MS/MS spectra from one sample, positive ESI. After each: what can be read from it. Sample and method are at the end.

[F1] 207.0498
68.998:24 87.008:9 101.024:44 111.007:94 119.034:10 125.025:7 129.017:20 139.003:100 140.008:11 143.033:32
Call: Losses from the precursor: CH2O2 + H2O to 143.033. Likely formula C7H10O7 ([M+H]+, ion C7H11O7+). Likely class: Carboxylic acids and derivatives. This scan alone may not settle the call. Estimated probability 0.87. Retention 0.5 min.
Chance of each structure for C7H10O7 [M+H]+: 2-hydroxy-2-(2-methoxy-2-oxoethyl)butanedioic acid, COC(=O)CC(O)(CC(=O)O)C(=O)O (45%); not listed (55%)

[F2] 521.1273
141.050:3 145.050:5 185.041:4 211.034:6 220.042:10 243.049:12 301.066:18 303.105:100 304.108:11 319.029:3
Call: Tentative composition C22H26NaO13+. Another ion of the same compound would help confirm this. Estimated probability 0.80. Retention 1.0 min.

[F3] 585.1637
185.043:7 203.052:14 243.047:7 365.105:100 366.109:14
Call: Peaks explained: 365.105 C12H22NaO11+, 243.047 C8H12NaO7+, 203.052 C6H12NaO6+. Likely formula C20H34O18 ([M+Na]+, ion C20H34NaO18+). Estimated probability 0.83. Retention 1.0 min.
Chance of each structure for C20H34O18 [M+Na]+: O=C(O)C1(OC2C(O)C(CO)OC(OC3C(CO)OC(O)C(O)C3O)C2O)CC(O)C(O)C(C(O)CO)O1 (in silico) (13%); CC(=O)OC1(OC2C(CO)OC(OC3C(CO)OC(O)C(O)C3O)C(O)C2O)OC(CO)C(O)C(O)C1O (3%); not listed (84%)

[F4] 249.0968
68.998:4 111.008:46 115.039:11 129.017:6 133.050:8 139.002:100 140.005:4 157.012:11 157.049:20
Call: Fragments: 157.049 C7H9O4+, 115.039 C5H7O3+, 111.008 C5H3O3+. Likely formula C10H16O7 ([M+H]+, ion C10H17O7+). Some main peaks are unassigned, so the spectrum may be mixed. Retention 3.5 min.

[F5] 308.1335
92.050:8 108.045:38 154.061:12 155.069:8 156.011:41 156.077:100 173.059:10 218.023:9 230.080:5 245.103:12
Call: Low-mass fragments fit 156.077 C6H10N3O2+, 154.061 C6H8N3O2+, 108.045 C6H6NO+, 92.050 C6H6N+. No formula scored well. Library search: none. Retention 4.4 min.

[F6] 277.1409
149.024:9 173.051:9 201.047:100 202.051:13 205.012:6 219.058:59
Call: Tentative composition C14H22NaO4+. Another ion of the same compound would help confirm this. Some main peaks are unassigned, so the spectrum may be mixed. Retention 5.5 min.

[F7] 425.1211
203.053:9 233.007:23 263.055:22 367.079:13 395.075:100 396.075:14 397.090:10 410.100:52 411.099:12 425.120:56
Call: Losses from the precursor: C2H4 to 397.090. Fragments: 395.075 C19H16NaO8+, 263.055 C13H11O6+, 233.007 C9H6NaO6+. Tentatively Nobiletin, COc1ccc(-c2cc(=O)c3c(OC)c(OC)c(OC)c(OC)c3o2)cc1OC (C21H22O8, [M+Na]+). Likely class: Flavonoids. Estimated probability 0.68. Retention 5.7 min.
Chance of each structure for C21H22O8 [M+Na]+: Nobiletin, COc1ccc(-c2cc(=O)c3c(OC)c(OC)c(OC)c(OC)c3o2)cc1OC (68%); not listed (32%)

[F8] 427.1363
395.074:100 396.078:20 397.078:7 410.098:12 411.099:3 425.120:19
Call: The ion is C21H24NaO8+. Another ion of the same compound would help confirm this. Some main peaks are unassigned, so the spectrum may be mixed. Retention 5.7 min.

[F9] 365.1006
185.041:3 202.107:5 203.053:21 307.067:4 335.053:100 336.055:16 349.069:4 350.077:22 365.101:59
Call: Main product ions: 349.069 C18H14NaO6+, 335.053 C17H12NaO6+. [M+Na]+ of C19H18O6; a weak lead is 6-Demethoxytangeretin, COc1ccc(-c2cc(=O)c3c(OC)cc(OC)c(OC)c3o2)cc1 or something close to it. Estimated probability 0.61. Retention 5.8 min.
Chance of each structure for C19H18O6 [M+Na]+: Scutellarein tetramethyl ether, COc1ccc(-c2cc(=O)c3c(OC)c(OC)c(OC)cc3o2)cc1 (30%); 6-Demethoxytangeretin, COc1ccc(-c2cc(=O)c3c(OC)cc(OC)c(OC)c3o2)cc1 (7%); not listed (63%)

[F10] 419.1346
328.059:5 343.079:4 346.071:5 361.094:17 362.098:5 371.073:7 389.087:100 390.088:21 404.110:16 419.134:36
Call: Likely formula C21H22O9 ([M+H]+, ion C21H23O9+). Another ion of the same compound would help confirm this. Estimated probability 0.80. Retention 6.0 min.

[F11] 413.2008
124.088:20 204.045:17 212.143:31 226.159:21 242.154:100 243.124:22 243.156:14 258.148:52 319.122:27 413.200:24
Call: Candidate ion formulas, none certain: C22H29N4O2S+ (84% of fragment height). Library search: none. Retention 6.7 min.

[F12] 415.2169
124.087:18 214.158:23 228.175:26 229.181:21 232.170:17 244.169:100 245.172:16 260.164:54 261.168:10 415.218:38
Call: Tentative composition C22H31N4O2S+. Estimated probability 0.64. Retention 7.0 min.

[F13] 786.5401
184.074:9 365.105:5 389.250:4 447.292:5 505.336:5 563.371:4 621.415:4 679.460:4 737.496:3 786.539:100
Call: Tentative composition C44H78NNaO7P+. Another ion of the same compound would help confirm this. Retention 10.1 min.

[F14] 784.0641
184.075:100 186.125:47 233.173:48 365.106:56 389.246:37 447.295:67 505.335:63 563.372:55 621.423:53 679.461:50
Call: No formula scored well. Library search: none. Retention 10.1 min.

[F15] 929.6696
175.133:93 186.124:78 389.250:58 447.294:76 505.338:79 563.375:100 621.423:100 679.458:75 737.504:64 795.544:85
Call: No formula scored well. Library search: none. Retention 11.1 min.

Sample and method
Source given for the study: food metagenome
Mass spectrometer: maXis
Material: Hard_candy
Setting: solid material, frozen
Food category: food_source_plant
Method: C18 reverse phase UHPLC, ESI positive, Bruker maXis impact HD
Extract: ethanol-water (19:1)
Study: GFOP - Food - Beverage - Data set 1
Keywords: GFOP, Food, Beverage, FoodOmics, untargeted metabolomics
